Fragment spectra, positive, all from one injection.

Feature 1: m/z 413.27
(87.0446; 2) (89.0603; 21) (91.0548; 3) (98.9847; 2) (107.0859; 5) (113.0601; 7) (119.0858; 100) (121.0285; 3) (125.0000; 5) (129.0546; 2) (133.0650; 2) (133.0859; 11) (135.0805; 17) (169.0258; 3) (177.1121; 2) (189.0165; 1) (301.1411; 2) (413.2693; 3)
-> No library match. Formula: undetermined. Small ions: 119.0858 C9H11+, 113.0601 C6H9O2+, 89.0603 C4H9O2+. Elutes at 1416 s.

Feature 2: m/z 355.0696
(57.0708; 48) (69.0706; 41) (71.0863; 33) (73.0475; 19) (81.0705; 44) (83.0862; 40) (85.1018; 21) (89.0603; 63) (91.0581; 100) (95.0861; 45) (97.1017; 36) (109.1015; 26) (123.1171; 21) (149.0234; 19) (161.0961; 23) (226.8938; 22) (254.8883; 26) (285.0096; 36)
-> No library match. Formula: undetermined. Small ions: 123.1171 C9H15+, 109.1015 C8H13+, 97.1017 C7H13+, 95.0861 C7H11+, 89.0603 C4H9O2+, 85.1018 C6H13+, 83.0862 C6H11+, 81.0705 C6H9+, 71.0863 C5H11+, 69.0706 C5H9+. Elutes at 1413 s.

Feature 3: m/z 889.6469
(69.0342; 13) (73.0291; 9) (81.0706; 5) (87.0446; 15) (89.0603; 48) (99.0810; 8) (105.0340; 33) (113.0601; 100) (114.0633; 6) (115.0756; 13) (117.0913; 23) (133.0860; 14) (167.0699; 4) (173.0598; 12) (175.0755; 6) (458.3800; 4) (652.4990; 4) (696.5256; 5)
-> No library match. Formula: undetermined. Small ions: 117.0913 C6H13O2+, 115.0756 C6H11O2+, 113.0601 C6H9O2+, 99.0810 C6H11O+, 89.0603 C4H9O2+, 87.0446 C4H7O2+, 81.0706 C6H9+, 73.0291 C3H5O2+, 69.0342 C4H5O+. Elutes at 1418 s.

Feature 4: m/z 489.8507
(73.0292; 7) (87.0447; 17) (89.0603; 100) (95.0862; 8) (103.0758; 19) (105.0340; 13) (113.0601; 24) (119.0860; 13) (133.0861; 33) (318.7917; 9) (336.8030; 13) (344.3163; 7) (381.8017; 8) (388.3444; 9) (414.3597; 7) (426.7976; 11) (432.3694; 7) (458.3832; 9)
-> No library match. Formula: undetermined. Small ions: 119.0860 C9H11+, 113.0601 C6H9O2+, 103.0758 C5H11O2+, 95.0862 C7H11+, 89.0603 C4H9O2+, 87.0447 C4H7O2+, 73.0292 C3H5O2+. Elutes at 1415 s.

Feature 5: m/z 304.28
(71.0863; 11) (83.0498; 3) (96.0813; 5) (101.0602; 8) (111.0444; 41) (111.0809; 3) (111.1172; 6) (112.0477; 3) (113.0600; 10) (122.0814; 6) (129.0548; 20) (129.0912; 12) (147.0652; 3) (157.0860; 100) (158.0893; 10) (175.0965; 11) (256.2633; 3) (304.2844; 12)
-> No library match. Formula: undetermined. Small ions: 101.0602 C5H9O2+, 71.0863 C5H11+. Elutes at 1418 s.

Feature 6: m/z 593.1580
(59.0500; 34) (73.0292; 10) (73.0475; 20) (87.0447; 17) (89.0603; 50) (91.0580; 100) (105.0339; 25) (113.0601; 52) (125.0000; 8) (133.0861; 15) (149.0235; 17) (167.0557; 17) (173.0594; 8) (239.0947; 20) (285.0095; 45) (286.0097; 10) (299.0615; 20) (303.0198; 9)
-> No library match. Formula: undetermined. Small ions: 113.0601 C6H9O2+, 89.0603 C4H9O2+, 87.0447 C4H7O2+, 73.0292 C3H5O2+, 59.0500 C3H7O+. Elutes at 1413 s.

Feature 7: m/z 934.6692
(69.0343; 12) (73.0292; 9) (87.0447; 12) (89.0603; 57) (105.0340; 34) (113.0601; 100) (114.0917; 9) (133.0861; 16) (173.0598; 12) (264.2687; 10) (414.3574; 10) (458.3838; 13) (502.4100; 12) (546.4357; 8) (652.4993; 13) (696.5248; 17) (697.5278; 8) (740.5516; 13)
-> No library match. Formula: undetermined. Small ions: 114.0917 C6H12NO+, 113.0601 C6H9O2+, 89.0603 C4H9O2+, 87.0447 C4H7O2+, 73.0292 C3H5O2+, 69.0343 C4H5O+. Elutes at 1417 s.

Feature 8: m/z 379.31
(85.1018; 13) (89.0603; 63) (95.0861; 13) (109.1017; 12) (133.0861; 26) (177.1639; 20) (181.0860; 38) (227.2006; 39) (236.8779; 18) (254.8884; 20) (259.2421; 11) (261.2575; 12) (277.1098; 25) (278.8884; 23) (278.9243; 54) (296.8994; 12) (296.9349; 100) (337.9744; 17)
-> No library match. Formula: undetermined. Small ions: 109.1017 C8H13+, 95.0861 C7H11+, 89.0603 C4H9O2+, 85.1018 C6H13+. Elutes at 1417 s.

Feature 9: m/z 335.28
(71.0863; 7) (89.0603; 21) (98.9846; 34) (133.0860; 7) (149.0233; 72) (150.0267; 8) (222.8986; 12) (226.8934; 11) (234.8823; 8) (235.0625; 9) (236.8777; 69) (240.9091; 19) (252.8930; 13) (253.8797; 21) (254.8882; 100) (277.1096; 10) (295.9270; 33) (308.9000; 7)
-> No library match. Formula: undetermined. Small ions: 89.0603 C4H9O2+, 71.0863 C5H11+. Elutes at 1413 s.

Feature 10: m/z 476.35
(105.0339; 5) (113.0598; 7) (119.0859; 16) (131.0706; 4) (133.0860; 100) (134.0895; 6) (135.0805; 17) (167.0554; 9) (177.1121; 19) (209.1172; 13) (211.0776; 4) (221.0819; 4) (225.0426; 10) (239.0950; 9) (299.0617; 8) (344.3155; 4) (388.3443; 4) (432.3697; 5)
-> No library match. Formula: undetermined. Small ions: 119.0859 C9H11+, 113.0598 C6H9O2+. Elutes at 1418 s.

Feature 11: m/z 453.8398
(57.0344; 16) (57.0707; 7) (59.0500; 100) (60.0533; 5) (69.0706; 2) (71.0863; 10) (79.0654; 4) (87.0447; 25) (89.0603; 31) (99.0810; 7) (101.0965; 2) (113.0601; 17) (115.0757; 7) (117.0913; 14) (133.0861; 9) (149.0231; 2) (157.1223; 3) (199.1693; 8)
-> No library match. Formula: undetermined. Small ions: 117.0913 C6H13O2+, 115.0757 C6H11O2+, 113.0601 C6H9O2+, 99.0810 C6H11O+, 89.0603 C4H9O2+, 87.0447 C4H7O2+, 71.0863 C5H11+, 59.0500 C3H7O+. Elutes at 1413 s.

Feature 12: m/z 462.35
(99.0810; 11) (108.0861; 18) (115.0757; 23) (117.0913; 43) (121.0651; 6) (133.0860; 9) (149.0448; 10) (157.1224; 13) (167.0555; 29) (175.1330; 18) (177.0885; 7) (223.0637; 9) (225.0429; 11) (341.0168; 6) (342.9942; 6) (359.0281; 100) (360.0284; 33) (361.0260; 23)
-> Reads as siloxane background ion. Elutes at 1414 s.

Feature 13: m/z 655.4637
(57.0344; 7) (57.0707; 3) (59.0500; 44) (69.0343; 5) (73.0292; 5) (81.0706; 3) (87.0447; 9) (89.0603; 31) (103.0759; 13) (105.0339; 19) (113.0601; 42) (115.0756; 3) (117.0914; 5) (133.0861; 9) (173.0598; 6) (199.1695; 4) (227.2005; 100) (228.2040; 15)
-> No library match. Formula: undetermined. Small ions: 117.0914 C6H13O2+, 113.0601 C6H9O2+, 103.0759 C5H11O2+, 89.0603 C4H9O2+, 87.0447 C4H7O2+, 73.0292 C3H5O2+, 69.0343 C4H5O+, 59.0500 C3H7O+. Elutes at 1420 s.

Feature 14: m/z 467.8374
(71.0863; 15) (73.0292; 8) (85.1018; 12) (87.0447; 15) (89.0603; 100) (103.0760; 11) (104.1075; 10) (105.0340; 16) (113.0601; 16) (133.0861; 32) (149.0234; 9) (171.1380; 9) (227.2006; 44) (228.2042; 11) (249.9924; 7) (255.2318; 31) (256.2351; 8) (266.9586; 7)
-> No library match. Formula: undetermined. Small ions: 113.0601 C6H9O2+, 104.1075 C5H14NO+, 103.0760 C5H11O2+, 89.0603 C4H9O2+, 87.0447 C4H7O2+, 85.1018 C6H13+, 73.0292 C3H5O2+, 71.0863 C5H11+. Elutes at 1413 s.

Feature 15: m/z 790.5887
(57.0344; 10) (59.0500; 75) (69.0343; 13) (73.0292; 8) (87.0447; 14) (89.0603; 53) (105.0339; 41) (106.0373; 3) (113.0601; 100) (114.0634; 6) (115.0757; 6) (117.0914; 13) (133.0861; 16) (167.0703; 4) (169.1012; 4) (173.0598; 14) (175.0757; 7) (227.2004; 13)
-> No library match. Formula: undetermined. Small ions: 117.0914 C6H13O2+, 115.0757 C6H11O2+, 113.0601 C6H9O2+, 89.0603 C4H9O2+, 87.0447 C4H7O2+, 73.0292 C3H5O2+, 69.0343 C4H5O+, 59.0500 C3H7O+. Elutes at 1413 s.

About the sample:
Sample origin: Theonella swinhoei
Mass spectrometer: Q Exactive
Material: whole sponge
Strain: yellow chemotype
Title: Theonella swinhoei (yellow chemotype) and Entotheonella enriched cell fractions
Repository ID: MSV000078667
